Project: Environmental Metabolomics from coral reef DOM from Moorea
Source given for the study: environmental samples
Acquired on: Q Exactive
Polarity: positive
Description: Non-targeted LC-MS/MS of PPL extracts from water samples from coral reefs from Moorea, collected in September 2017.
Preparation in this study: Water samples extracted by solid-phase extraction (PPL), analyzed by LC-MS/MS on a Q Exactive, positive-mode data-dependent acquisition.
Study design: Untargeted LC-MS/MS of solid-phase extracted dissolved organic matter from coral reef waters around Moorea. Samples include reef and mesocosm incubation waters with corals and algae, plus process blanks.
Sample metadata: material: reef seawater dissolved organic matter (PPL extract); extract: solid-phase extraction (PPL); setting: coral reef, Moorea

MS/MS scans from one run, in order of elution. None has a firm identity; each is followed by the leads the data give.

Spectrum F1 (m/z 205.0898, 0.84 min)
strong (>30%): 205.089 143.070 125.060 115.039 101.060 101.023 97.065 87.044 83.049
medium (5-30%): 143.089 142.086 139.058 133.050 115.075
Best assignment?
Ion formula probably C9H17O3S+. A better scan would help confirm this. (p = 0.66)

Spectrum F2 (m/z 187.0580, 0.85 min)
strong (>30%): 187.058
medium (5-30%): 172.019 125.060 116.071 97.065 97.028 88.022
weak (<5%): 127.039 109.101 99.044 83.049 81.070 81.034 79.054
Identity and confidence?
Formula: undetermined. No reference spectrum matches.

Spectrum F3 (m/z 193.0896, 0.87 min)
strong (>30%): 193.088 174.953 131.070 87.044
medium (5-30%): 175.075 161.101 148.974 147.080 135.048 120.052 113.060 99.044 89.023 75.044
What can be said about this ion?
Ion formula probably C8H17O3S+. A better scan would help confirm this. (p = 0.88).
Possible structures for C8H17O3S [M]+ (probability): COC(=O)C(O)CCC[S+](C)C (in silico), p=10% | none of these, p=90%

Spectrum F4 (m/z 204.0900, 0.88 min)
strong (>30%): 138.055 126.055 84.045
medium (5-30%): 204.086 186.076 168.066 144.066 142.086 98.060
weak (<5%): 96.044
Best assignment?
Fragments with one fitting formula: 138.055 C7H8NO2+, 98.060 C5H8NO+, 84.045 C4H6NO+. Often a marker: 84.045 (glutamate or glutamine fragment); isomers are possible. Formula: undetermined. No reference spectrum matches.

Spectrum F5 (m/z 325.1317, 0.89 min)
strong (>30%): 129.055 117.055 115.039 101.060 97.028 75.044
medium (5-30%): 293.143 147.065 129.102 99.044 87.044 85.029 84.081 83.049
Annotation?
Fragments with one fitting formula: 129.055 C6H9O3+, 117.055 C5H9O3+, 115.039 C5H7O3+, 101.060 C5H9O2+, 97.028 C5H5O2+. Formula candidates: C13H25O7S+ 0.36; C15H22N2O4P+ 0.08. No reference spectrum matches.

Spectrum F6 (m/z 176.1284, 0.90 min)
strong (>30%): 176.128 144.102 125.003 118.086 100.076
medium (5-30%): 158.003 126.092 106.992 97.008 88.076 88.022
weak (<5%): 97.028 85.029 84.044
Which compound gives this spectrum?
Mass differences fit CH4O to 144.102. Peaks explained: 144.102 C7H14NO2+, 118.086 C5H12NO2+, 100.076 C5H10NO+. C8H18NO3+; most likely C8H17NO3 as [M+H]+. No structure assigned. (p = 0.75)

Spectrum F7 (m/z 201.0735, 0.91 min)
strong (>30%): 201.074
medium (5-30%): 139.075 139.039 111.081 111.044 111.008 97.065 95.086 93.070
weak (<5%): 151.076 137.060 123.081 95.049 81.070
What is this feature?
Formula: undetermined. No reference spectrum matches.

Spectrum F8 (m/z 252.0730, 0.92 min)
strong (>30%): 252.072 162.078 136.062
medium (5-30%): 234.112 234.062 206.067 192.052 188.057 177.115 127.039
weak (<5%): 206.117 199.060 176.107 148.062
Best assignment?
Mass differences fit H2O to 234.062, CH2O2 to 206.067, C2H4O2 to 192.052, CH2O2 + H2O to 188.057. Assigned ions: 234.062 C9H8N5O3+, 206.067 C8H8N5O2+, 192.052 C7H6N5O2+, 188.057 C8H6N5O+, 162.078 C7H8N5+, 136.062 C5H6N5+. Likely 2-(9H-purin-6-ylamino)butanedioic acid, O=C(O)CC(Nc1ncnc2[nH]cnc12)C(=O)O (C9H9N5O4, [M+H]+). Likely class: Carboxylic acids and derivatives. (p = 0.72).
Possible structures for C9H9N5O4 [M+H]+ (probability): 2-(9H-purin-6-ylamino)butanedioic acid, O=C(O)CC(Nc1ncnc2[nH]cnc12)C(=O)O, p=72% | none of these, p=28%

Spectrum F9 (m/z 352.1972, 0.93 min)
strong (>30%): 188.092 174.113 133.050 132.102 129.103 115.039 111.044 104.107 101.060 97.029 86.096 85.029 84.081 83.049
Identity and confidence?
Fragments with one fitting formula: 174.113 C8H16NO3+, 115.039 C5H7O3+, 97.029 C5H5O2+, 85.029 C4H5O2+, 83.049 C5H7O+. Formula candidates: C15H30NO8+ 0.39. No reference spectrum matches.

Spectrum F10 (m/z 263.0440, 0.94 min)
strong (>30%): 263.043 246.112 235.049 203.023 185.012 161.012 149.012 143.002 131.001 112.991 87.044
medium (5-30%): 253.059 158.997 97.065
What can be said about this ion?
Reads as metal adduct ion. (p = 0.86)

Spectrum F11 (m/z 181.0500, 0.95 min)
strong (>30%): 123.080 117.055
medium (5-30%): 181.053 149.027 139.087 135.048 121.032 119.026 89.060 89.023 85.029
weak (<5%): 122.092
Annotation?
Fragments with one fitting formula: 117.055 C5H9O3+, 89.023 C3H5O3+, 85.029 C4H5O2+. Formula: undetermined. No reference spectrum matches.

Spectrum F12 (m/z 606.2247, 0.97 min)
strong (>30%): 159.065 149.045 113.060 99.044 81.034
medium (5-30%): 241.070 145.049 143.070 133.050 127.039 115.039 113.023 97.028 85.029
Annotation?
Fragment formulas: 159.065 C7H11O4+, 113.060 C6H9O2+. C22H40NO18+; most likely C22H36O18 as [M+NH4]+. No structure assigned. (p = 0.87)

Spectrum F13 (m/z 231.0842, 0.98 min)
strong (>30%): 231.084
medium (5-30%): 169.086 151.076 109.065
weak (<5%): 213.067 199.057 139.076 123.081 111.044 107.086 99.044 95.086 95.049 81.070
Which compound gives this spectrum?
Mass differences fit CH4O to 199.057. Fragments with one fitting formula: 107.086 C8H11+, 95.049 C6H7O+, 81.070 C6H9+. Formula: undetermined. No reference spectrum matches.

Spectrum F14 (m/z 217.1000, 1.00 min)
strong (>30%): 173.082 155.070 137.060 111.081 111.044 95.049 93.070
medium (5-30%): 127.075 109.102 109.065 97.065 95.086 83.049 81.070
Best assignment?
Fragments with one fitting formula: 111.081 C7H11O+, 111.044 C6H7O2+, 95.049 C6H7O+, 93.070 C7H9+, 83.049 C5H7O+. Formula: undetermined. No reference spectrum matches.

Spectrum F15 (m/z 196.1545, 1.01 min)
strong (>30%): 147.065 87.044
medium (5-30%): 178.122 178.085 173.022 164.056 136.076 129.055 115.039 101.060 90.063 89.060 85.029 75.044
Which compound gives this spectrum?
Fragment formulas: 101.060 C5H9O2+, 89.060 C4H9O2+, 87.044 C4H7O2+, 85.029 C4H5O2+, 75.044 C3H7O2+. Ion formula probably C8H22NO4+. (p = 0.68)

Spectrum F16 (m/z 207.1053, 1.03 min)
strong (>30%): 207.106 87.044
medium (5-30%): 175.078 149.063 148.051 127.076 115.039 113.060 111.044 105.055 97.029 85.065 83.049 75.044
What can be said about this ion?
Mass differences fit CH4O to 175.078. Ion formula probably C9H19O3S+. Another ion of the same compound would help confirm this. (p = 0.55)

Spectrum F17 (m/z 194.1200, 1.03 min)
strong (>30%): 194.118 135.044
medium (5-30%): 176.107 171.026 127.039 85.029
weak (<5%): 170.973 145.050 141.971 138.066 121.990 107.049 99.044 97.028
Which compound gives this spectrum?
Formula: undetermined. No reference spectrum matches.

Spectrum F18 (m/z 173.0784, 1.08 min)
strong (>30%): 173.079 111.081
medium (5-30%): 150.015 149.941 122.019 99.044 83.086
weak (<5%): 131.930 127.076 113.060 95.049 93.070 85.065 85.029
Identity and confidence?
Ion formula probably C6H14NaO4+. A better scan would help confirm this.

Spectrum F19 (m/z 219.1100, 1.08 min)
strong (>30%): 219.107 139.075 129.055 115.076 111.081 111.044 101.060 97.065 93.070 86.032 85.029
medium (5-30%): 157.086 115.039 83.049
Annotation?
Fragments with one fitting formula: 111.081 C7H11O+, 101.060 C5H9O2+, 97.065 C6H9O+, 93.070 C7H9+, 85.029 C4H5O2+. Formula: undetermined. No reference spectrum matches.

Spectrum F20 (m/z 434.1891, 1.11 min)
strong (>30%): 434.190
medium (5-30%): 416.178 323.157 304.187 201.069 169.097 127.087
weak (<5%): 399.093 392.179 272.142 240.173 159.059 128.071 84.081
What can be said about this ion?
Mass differences fit H2O to 416.178, C2H2O to 392.179. Peaks explained: 323.157 C12H27N4O2S2+, 169.097 C8H13N2O2+. C17H32N5O4S2+; most likely C17H31N5O4S2 as [M+H]+. No structure assigned. Likely class: Carboxylic acids and derivatives. (p = 0.83)

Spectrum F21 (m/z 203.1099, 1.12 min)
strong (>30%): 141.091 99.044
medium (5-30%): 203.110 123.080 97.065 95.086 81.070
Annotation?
Fragment formulas: 141.091 C8H13O2+, 123.080 C8H11O+, 99.044 C5H7O2+, 95.086 C7H11+. Ion formula probably C10H19O2S+. (p = 0.82)

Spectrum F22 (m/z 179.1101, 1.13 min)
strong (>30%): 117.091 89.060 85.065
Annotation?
Formula candidates: C8H19O2S+ 0.87. Top candidate: [M+H]+ of C8H18O2S. Assuming C8H19O2S+: main product ions: 117.091 C6H13O2+, 85.065 C5H9O+. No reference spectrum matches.

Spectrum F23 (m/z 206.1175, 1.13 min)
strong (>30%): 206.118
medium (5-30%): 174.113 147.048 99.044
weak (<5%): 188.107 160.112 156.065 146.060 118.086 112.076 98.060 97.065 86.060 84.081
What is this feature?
Mass differences fit H2O to 188.107, CH2O2 to 160.112. Fragments: 188.107 C12H14NO+, 146.060 C9H8NO+, 118.086 C5H12NO2+, 99.044 C5H7O2+. Ion formula C12H16NO2+; adduct and structure open. (p = 0.93)

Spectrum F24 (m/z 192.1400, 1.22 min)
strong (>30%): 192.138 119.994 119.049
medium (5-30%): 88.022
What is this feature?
Ion formula probably C12H18NO+.

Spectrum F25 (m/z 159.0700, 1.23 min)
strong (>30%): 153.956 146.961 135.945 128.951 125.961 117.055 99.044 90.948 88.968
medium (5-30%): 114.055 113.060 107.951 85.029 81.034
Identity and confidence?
Reads as inorganic or metal-containing ion. A better scan would help confirm this. (p = 0.78)

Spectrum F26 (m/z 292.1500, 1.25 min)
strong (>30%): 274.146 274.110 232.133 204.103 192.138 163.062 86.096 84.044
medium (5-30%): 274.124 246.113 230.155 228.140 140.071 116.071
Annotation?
Fragments with one fitting formula: 140.071 C7H10NO2+, 116.071 C5H10NO2+, 86.096 C5H12N+, 84.044 C4H6NO+. Often a marker: 86.096 (leucine or isoleucine immonium), 84.044 (glutamate or glutamine fragment); isomers are possible. Formula: undetermined. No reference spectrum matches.

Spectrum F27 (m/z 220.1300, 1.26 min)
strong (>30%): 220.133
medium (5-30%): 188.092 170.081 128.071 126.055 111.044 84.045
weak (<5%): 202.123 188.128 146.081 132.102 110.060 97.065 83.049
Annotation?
Fragments with one fitting formula: 146.081 C6H12NO3+, 128.071 C6H10NO2+, 126.055 C6H8NO2+, 111.044 C6H7O2+, 84.045 C4H6NO+. Often a marker: 84.045 (glutamate or glutamine fragment); isomers are possible. Formula: undetermined. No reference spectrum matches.

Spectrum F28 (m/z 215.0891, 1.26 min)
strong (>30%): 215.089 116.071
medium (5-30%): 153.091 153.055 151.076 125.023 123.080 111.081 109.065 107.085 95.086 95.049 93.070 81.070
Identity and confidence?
Fragments: 123.080 C8H11O+, 111.081 C7H11O+, 95.049 C6H7O+. C8H16NaO5+; most likely C8H16O5 as [M+Na]+. No structure assigned. (p = 0.82)

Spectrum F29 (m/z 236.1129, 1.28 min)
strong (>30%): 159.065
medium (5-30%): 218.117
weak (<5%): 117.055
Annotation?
Fragment formulas: 159.065 C7H11O4+, 117.055 C5H9O3+. Likely triacetin, CC(=O)OCC(COC(C)=O)OC(C)=O (C9H14O6, [M+NH4]+). (p = 0.82).
Possible structures for C9H14O6 [M+NH4]+ (probability): triacetin, CC(=O)OCC(COC(C)=O)OC(C)=O, p=82% | 1,1-diacetyloxypropan-2-yl acetate, CC(=O)OC(C)C(OC(C)=O)OC(C)=O, p=4% | none of these, p=14%
